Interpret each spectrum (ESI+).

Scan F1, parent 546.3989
101.0596 = 5% = C5H9O2+
113.0595 = 8% = C6H9O2+
121.0647 = 25% = C8H9O+
123.0415 = 6%
123.0805 = 12% = C8H11O+
131.0701 = 6% = C6H11O3+
133.0858 = 100%
134.0891 = 5%
137.0959 = 5% = C9H13O+
147.0802 = 8% = C10H11O+
165.0910 = 46% = C10H13O2+
177.1120 = 29%
191.1064 = 6% = C12H15O2+
209.1172 = 25% = C12H17O3+
247.2056 = 29% = C17H27O+
248.2086 = 5%
291.2317 = 69% = C19H31O2+
292.2351 = 9%
315.1804 = 9% = C16H27O6+
335.2574 = 10%
403.2327 = 21% = C20H35O8+
529.3719 = 5% = C29H53O8+ loss of NH3
Call: [M+NH4]+ of C29H52O8; a weak lead is CCCCCCCCCc1ccc(OCCOCCOCCOCCOCCOCCOCCO)cc1 or something close to it. (p = 0.51). Eluted at 461 s.
Chance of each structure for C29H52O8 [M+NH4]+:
CCCCCCCCCc1ccc(OCCOCCOCCOCCOCCOCCOCCO)cc1 (21%)
CCCCCCC(C)(C)c1ccc(OCCOCCOCCOCCOCCOCCOCCO)cc1 (17%)
not listed (62%)

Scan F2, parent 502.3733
109.1012 = 6% = C8H13+
113.0596 = 8% = C6H9O2+
121.0648 = 38% = C8H9O+
123.0415 = 5%
123.0805 = 13% = C8H11O+
133.0859 = 100%
147.0804 = 10% = C10H11O+
149.0963 = 6% = C10H13O+
165.0911 = 72% = C10H13O2+
171.1017 = 5% = C9H15O3+
177.1121 = 35%
181.0836 = 5%
209.1173 = 31% = C12H17O3+
247.2057 = 31% = C17H27O+
271.1531 = 10% = C14H23O5+
291.2320 = 68%
292.2350 = 8%
315.1806 = 6% = C16H27O6+
335.2576 = 5%
359.2064 = 58% = C18H31O7+
360.2103 = 7%
485.3481 = 12% = C27H49O7+ loss of NH3
Call: [M+NH4]+ of C27H48O7; a weak lead is CCCCCCCCCc1ccc(OCCOCCOCCOCCOCCOCCO)cc1 or something close to it. Class: Benzene and substituted derivatives. (p = 0.51). Eluted at 462 s.
Chance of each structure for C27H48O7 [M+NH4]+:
CCCCCCCCCc1ccc(OCCOCCOCCOCCOCCOCCO)cc1 (37%)
CCCCCCC(C)(C)c1ccc(OCCOCCOCCOCCOCCOCCO)cc1 (29%)
CCC(C)CCC(CC)c1ccc(OCCOCCOCCOCCOCCOCCO)cc1 (4%)
not listed (30%)

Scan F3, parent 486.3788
101.0597 = 16% = C5H9O2+
109.1013 = 17% = C8H13+
113.0597 = 29% = C6H9O2+
121.0648 = 45% = C8H9O+
121.1011 = 16% = C9H13+
123.0417 = 41%
123.0804 = 33% = C8H11O+
123.1168 = 16% = C9H15+
133.0858 = 100%
137.0572 = 31%
145.1009 = 30% = C11H13+
165.0911 = 49% = C10H13O2+
209.0783 = 55%
209.1175 = 29% = C12H17O3+
247.2055 = 27% = C17H27O+
283.1152 = 16%
291.2314 = 37%
297.1308 = 19%
315.1799 = 84% = C16H27O6+
357.1514 = 20%
441.3205 = 21% = C25H45O6+ loss of C2H7N
486.3790 = 25% = precursor
Call: Tentative composition C27H52NO6+. (p = 0.51). Eluted at 465 s.

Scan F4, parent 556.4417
109.1011 = 2%
111.0803 = 3%
113.0596 = 3%
123.0414 = 6%
123.0804 = 6% = C8H11O+
130.0861 = 4%
131.0701 = 4%
133.0858 = 100% = C6H13O3+
134.0892 = 2%
137.0573 = 2%
177.1120 = 30% = C8H17O4+
178.1155 = 2%
181.0834 = 2%
195.0994 = 2%
195.1229 = 2%
221.1382 = 3%
239.1487 = 2%
283.1748 = 4% = C12H27O7+
311.2943 = 2%
327.2011 = 4% = C14H31O8+
371.2274 = 20% = C16H35O9+
372.2310 = 2%
Call: [M+NH4]+ of C28H58O9; a weak lead is Octaethylene glycol monododecyl ether, CCCCCCCCCCCCOCCOCCOCCOCCOCCOCCOCCOCCO or something close to it. Class: Organooxygen compounds. (p = 0.67). Eluted at 466 s.
Chance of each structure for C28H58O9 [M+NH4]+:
Octaethylene glycol monododecyl ether, CCCCCCCCCCCCOCCOCCOCCOCCOCCOCCOCCOCCO (67%)
not listed (33%)

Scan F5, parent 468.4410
102.0914 = 2%
123.0802 = 2%
123.1168 = 2%
130.0860 = 2%
133.0859 = 58%
134.0892 = 2%
177.1121 = 20%
178.1156 = 1%
184.1696 = 2%
195.1226 = 6%
209.0784 = 1%
239.1491 = 4%
283.1750 = 41%
284.1786 = 4%
311.2943 = 16% = C20H39O2+
312.2966 = 2%
328.3209 = 15% = C20H42NO2+
329.3248 = 1%
368.3522 = 68% = C23H46NO2+
369.3557 = 9%
412.3793 = 2%
468.4410 = 100% = precursor
Call: Ion C29H58NO3+, likely [M+H]+ of C29H57NO3; structure open. (p = 0.79). Eluted at 468 s.
Chance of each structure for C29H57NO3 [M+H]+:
CCCCCCCCCCCCCCCCCC(=O)OCCN1C(C)(C)CC(O)CC1(C)C (47%)
not listed (53%)

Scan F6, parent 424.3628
101.0599 = 2%
109.1012 = 3%
113.0596 = 2%
121.0622 = 2%
121.1010 = 2%
123.0416 = 7%
123.0804 = 3%
130.0863 = 3%
133.0859 = 96%
134.0892 = 3%
137.0573 = 2%
137.0961 = 2%
151.0965 = 10% = C6H15O4+
177.1121 = 16%
179.0677 = 2%
181.0840 = 3%
195.1226 = 8% = C8H19O5+
209.0786 = 2%
237.1098 = 4%
239.1489 = 100% = C10H23O6+
240.1525 = 7%
295.1518 = 2%
Call: Likely Laureth-5, CCCCCCCCCCCCOCCOCCOCCOCCOCCO or a close isomer (C22H46O6, [M+NH4]+). (p = 0.79). Eluted at 469 s.
Chance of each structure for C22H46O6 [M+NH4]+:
Laureth-5, CCCCCCCCCCCCOCCOCCOCCOCCOCCO (44%)
CCCCCCCCCCC(C)OCCOCCOCCOCCOCCO (17%)
CCCCCCCCCC(CC)OCCOCCOCCOCCOCCO (4%)
CCCCCCCC(CCCC)OCCOCCOCCOCCOCCO (3%)
not listed (32%)

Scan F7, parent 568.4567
102.0912 = 3%
123.0804 = 1%
123.1167 = 20% = C9H15+
124.1200 = 1%
241.1430 = 1%
311.2942 = 11% = C20H39O2+
328.3209 = 3%
368.3521 = 100% = C23H46NO2+
369.3557 = 12%
394.3675 = 3%
568.4569 = 35% = precursor
Call: Ion C33H62NO6+, likely [M+H]+ of C33H61NO6; structure open. (p = 0.84). Eluted at 473 s.
Chance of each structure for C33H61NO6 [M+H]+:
CCCCCCCCCCCCCCCCCC(=O)OCCN1C(C)(C)CC(OC(=O)CCC(=O)O)CC1(C)C (in silico) (21%)
not listed (79%)

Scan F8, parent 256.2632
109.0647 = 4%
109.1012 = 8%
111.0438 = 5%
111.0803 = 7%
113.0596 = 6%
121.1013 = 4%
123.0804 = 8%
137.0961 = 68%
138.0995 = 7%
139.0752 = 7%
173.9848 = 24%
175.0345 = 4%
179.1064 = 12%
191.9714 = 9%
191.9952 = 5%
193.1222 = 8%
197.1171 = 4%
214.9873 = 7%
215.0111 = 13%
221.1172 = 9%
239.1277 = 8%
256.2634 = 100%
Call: No formula scored well. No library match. Eluted at 489 s.

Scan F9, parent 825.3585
100.0756 = 1%
109.1011 = 1%
123.0413 = 2%
123.0802 = 2%
129.1020 = 1%
145.0969 = 3%
171.0761 = 1%
211.0936 = 1%
377.3167 = 2%
387.0511 = 57%
388.0540 = 6%
393.3117 = 3%
405.0613 = 1%
415.0457 = 9%
433.0566 = 100% = C23H13O9+
434.0596 = 9%
469.1281 = 2%
515.1345 = 2%
565.5183 = 8%
680.2895 = 2%
797.3715 = 1%
825.3605 = 28% = precursor
Call: Tentative composition C44H59KNaO11+. Another ion of the same compound would help confirm this. (p = 0.56). Eluted at 490 s.

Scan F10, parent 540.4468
111.0805 = 2%
113.0597 = 3%
115.0753 = 2%
121.1010 = 2%
123.0415 = 10%
123.0803 = 5% = C8H11O+
130.0862 = 3%
131.0701 = 2%
133.0858 = 100%
134.0890 = 4%
137.0573 = 3%
177.1121 = 26%
181.0833 = 4%
195.0990 = 4%
221.1382 = 4%
223.0937 = 3%
237.1095 = 3%
239.1487 = 7% = C10H23O6+
256.2638 = 2%
283.1754 = 6% = C12H27O7+
295.1513 = 3%
327.2013 = 31% = C14H31O8+
Call: Ion C28H62NO8+, likely [M+NH4]+ of C28H58O8; structure open. Class: Organooxygen compounds. (p = 0.82). Eluted at 495 s.
Chance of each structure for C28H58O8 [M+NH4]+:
CCCCCCCCCCCCCCOCCOCCOCCOCCOCCOCCOCCO (51%)
CCCCCCCCCCCCC(C)OCCOCCOCCOCCOCCOCCOCCO (in silico) (3%)
not listed (46%)

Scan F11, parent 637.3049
239.0467 = 2%
337.0236 = 7% = C11H15O8P2+
393.0860 = 11% = C15H23O8P2+
469.1177 = 9% = C21H27O8P2+
470.1210 = 1%
525.1800 = 61% = C25H35O8P2+
526.1833 = 10%
581.2428 = 100% = C29H43O8P2+ loss of C4H8
582.2461 = 21%
637.3055 = 8% = precursor
Call: Tentative composition C33H51O8P2+. (p = 0.58). Eluted at 497 s.
Chance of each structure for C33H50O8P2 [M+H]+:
CC(C)(C)c1ccc(OP2(=O)OCC3(CO2)COP(=O)(Oc2ccc(C(C)(C)C)cc2C(C)(C)C)OC3)c(C(C)(C)C)c1 (47%)
not listed (53%)

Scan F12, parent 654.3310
123.0417 = 1%
337.0236 = 1%
393.0862 = 3%
469.1174 = 2%
525.1798 = 25% = C25H35O8P2+
526.1835 = 4%
581.2427 = 100% = C29H43O8P2+ loss of C4H11N
582.2459 = 19%
637.3053 = 34% = C33H51O8P2+ loss of NH3
638.3085 = 9%
Call: Tentative composition C33H54NO8P2+. The call may need more than this one scan. (p = 0.60). Eluted at 498 s.
Chance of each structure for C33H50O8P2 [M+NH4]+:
CC(C)(C)c1ccc(OP2(=O)OCC3(CO2)COP(=O)(Oc2ccc(C(C)(C)C)cc2C(C)(C)C)OC3)c(C(C)(C)C)c1 (30%)
not listed (70%)

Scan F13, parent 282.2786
100.0756 = 15% = C5H10NO+
107.0854 = 9% = C8H11+
109.1011 = 27% = C8H13+
111.0805 = 16% = C7H11O+
111.1168 = 27% = C8H15+
114.0914 = 20% = C6H12NO+
121.1011 = 21% = C9H13+
123.0803 = 18% = C8H11O+
123.1168 = 16% = C9H15+
125.0960 = 11% = C8H13O+
128.1068 = 14% = C7H14NO+
135.1168 = 32% = C10H15+
139.1115 = 10% = C9H15O+
142.1228 = 10% = C8H16NO+
149.1325 = 27% = C11H17+
151.1481 = 9% = C11H19+
156.1382 = 9% = C9H18NO+
163.1481 = 16%
177.1638 = 12%
247.2419 = 55% = C18H31+ loss of H2O + NH3
265.2525 = 45% = C18H33O+ loss of NH3
282.2790 = 100% = precursor
Call: A weak lead: FA 18:1 amide, C18H35NO, [M+H]+. (p = 0.55). Eluted at 499 s.

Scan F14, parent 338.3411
100.0757 = 14% = C5H10NO+
109.1012 = 32% = C8H13+
111.0804 = 18% = C7H11O+
111.1168 = 29% = C8H15+
114.0914 = 24% = C6H12NO+
121.1012 = 27% = C9H13+
123.0416 = 16%
123.0803 = 12% = C8H11O+
123.1167 = 18% = C9H15+
125.0959 = 12% = C8H13O+
135.1167 = 32% = C10H15+
137.0571 = 13%
139.1116 = 14% = C9H15O+
149.1324 = 34% = C11H17+
153.1274 = 13% = C10H17O+
163.1482 = 20% = C12H19+
177.1636 = 12% = C13H21+
209.0784 = 48%
297.1325 = 16%
303.3046 = 64% = C22H39+ loss of H2O + NH3
321.3152 = 46% = C22H41O+ loss of NH3
338.3415 = 100% = precursor
Call: A weak lead: FA 22:1 amide, C22H43NO, [M+H]+. (p = 0.59). Eluted at 503 s.

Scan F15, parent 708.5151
109.1011 = 4% = C8H13+
111.1168 = 3%
113.0597 = 1%
123.0416 = 3%
123.0804 = 2%
123.1166 = 3%
151.1479 = 2%
181.0831 = 2%
271.2628 = 3%
313.2736 = 1%
315.2534 = 4%
327.2895 = 10% = C20H39O3+
495.2661 = 15%
496.2704 = 4%
551.3284 = 23%
552.3309 = 4%
566.5234 = 7%
567.4977 = 100% = C35H67O5+
568.5010 = 29%
607.3900 = 18%
608.3926 = 5%
663.4533 = 4%
Call: Tentative composition C37H75NO9P+. This scan alone may not settle the call. (p = 0.82). Eluted at 503 s.

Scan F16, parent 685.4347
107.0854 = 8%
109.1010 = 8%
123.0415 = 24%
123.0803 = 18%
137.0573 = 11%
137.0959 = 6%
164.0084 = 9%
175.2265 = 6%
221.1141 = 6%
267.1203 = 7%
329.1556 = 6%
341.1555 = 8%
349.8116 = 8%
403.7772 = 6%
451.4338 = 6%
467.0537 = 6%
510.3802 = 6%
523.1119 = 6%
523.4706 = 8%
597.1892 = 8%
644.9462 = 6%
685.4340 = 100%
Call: The ion is C42H63NaO4P+. Another ion of the same compound would help confirm this. Eluted at 507 s.

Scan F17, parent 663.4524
101.0597 = 1%
109.1012 = 2%
111.1167 = 2%
115.0753 = 1%
123.0415 = 2%
123.0803 = 2%
123.1166 = 2%
137.1323 = 1%
163.0752 = 1%
255.1202 = 1%
311.1471 = 1%
383.1411 = 2%
439.2033 = 13% = C26H32O4P+
440.2061 = 2%
495.2656 = 100% = C30H40O4P+
496.2691 = 19%
523.4717 = 43%
551.3281 = 60% = C34H48O4P+
552.3312 = 12%
607.3904 = 11% = C38H56O4P+ loss of C4H8
608.3952 = 3%
663.4591 = 3% = precursor
Call: Likely Tris(2,4-di-tert-butylphenyl)phosphate, CC(C)(C)c1ccc(OP(=O)(Oc2ccc(C(C)(C)C)cc2C(C)(C)C)Oc2ccc(C(C)(C)C)cc2C(C)(C)C)c(C(C)(C)C)c1 (C42H63O4P, [M+H]+). (p = 0.81). Eluted at 509 s.
Chance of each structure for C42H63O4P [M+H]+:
Tris(2,4-di-tert-butylphenyl)phosphate, CC(C)(C)c1ccc(OP(=O)(Oc2ccc(C(C)(C)C)cc2C(C)(C)C)Oc2ccc(C(C)(C)C)cc2C(C)(C)C)c(C(C)(C)C)c1 (81%)
not listed (19%)

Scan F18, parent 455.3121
121.0621 = 7% = C6H10NaO+
123.0415 = 10% = C5H8NaO2+
123.0805 = 5% = C8H11O+
131.0428 = 5%
168.1559 = 6%
181.0833 = 8% = C8H14NaO3+
195.0993 = 6% = C9H16NaO3+
209.0788 = 7% = C9H14NaO4+
267.1196 = 7%
455.3130 = 100% = precursor
Call: Tentative composition C27H44NaO4+. This scan alone may not settle the call. (p = 0.69). Eluted at 542 s.

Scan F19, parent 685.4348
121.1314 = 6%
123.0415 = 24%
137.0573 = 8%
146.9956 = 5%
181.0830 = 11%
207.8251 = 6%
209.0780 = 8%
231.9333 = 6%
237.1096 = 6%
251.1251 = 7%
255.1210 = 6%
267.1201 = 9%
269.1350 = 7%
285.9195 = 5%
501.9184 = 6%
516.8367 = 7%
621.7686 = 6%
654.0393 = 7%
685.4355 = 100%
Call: Tentative composition C42H63NaO4P+. Another ion of the same compound would help confirm this. Eluted at 624 s.

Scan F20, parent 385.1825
121.0622 = 14% = C6H10NaO+
123.0415 = 51% = C5H8NaO2+
125.0211 = 11% = C4H6NaO3+
137.0573 = 44% = C6H10NaO2+
138.0603 = 4%
138.0652 = 9%
164.0808 = 6%
179.0681 = 6% = C8H12NaO3+
179.1040 = 10% = C9H16NaO2+
181.0834 = 21% = C8H14NaO3+
183.0625 = 22% = C7H12NaO4+
195.0989 = 11% = C9H16NaO3+
197.0782 = 16% = C8H14NaO4+
223.0941 = 6% = C10H16NaO4+
225.0735 = 4%
237.1097 = 9% = C11H18NaO4+
239.0891 = 4% = C10H16NaO5+
253.1046 = 6% = C11H18NaO5+
255.1200 = 100% = C11H20NaO5+
256.1237 = 6%
311.1463 = 10% = C14H24NaO6+ loss of C3H6O2
385.1833 = 45% = precursor
Call: Tentative composition C17H30NaO8+. (p = 0.60). Eluted at 637 s.

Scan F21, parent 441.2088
121.0622 = 13% = C6H10NaO+
123.0416 = 100% = C5H8NaO2+
125.0209 = 10% = C4H6NaO3+
137.0573 = 51% = C6H10NaO2+
177.0882 = 9% = C9H14NaO2+
179.0678 = 21% = C8H12NaO3+
181.0833 = 30% = C8H14NaO3+
193.0831 = 17% = C9H14NaO3+
195.0990 = 9% = C9H16NaO3+
197.0788 = 19% = C8H14NaO4+
207.0984 = 7% = C10H16NaO3+
209.0781 = 14% = C9H14NaO4+
223.0936 = 10% = C10H16NaO4+
235.1303 = 10% = C12H20NaO3+
237.1096 = 32% = C11H18NaO4+
251.1249 = 26% = C12H20NaO4+
253.1043 = 15% = C11H18NaO5+
255.1200 = 9% = C11H20NaO5+
267.1195 = 8% = C12H20NaO5+
293.1357 = 8% = C14H22NaO5+
311.1461 = 27% = C14H24NaO6+
441.2087 = 44% = precursor
Call: Ion C20H34NaO9+, likely [M+Na]+ of C20H34O9; structure open. (p = 0.86). Eluted at 642 s.

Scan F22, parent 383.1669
121.0623 = 44% = C6H10NaO+
123.0415 = 100% = C5H8NaO2+
135.0780 = 15% = C7H12NaO+
137.0572 = 92% = C6H10NaO2+
151.0731 = 10% = C7H12NaO2+
164.0806 = 12%
165.0521 = 12% = C7H10NaO3+
177.0884 = 16% = C9H14NaO2+
179.0677 = 27% = C8H12NaO3+
181.0836 = 20% = C8H14NaO3+
183.0625 = 12% = C7H12NaO4+
193.0831 = 15% = C9H14NaO3+
195.0987 = 11% = C9H16NaO3+
197.0781 = 11% = C8H14NaO4+
209.0785 = 25% = C9H14NaO4+
223.0945 = 15% = C10H16NaO4+
237.1094 = 12% = C11H18NaO4+
253.1043 = 46% = C11H18NaO5+
295.1516 = 17% = C14H24NaO5+ loss of C3H4O3
309.1309 = 14% = C14H22NaO6+ loss of C3H6O2
341.1574 = 13% = C15H26NaO7+ loss of C2H2O
383.1678 = 60% = precursor
Call: Ion C17H28NaO8+, likely [M+Na]+ of C17H28O8; structure open. (p = 0.83). Eluted at 644 s.

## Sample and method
Sample origin: Streptomyces sp.
MS platform: Q Exactive
Medium: ISP-2 agar
Extract: methanol
Method: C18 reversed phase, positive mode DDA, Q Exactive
Time: 14 days
Material: culture extract
Data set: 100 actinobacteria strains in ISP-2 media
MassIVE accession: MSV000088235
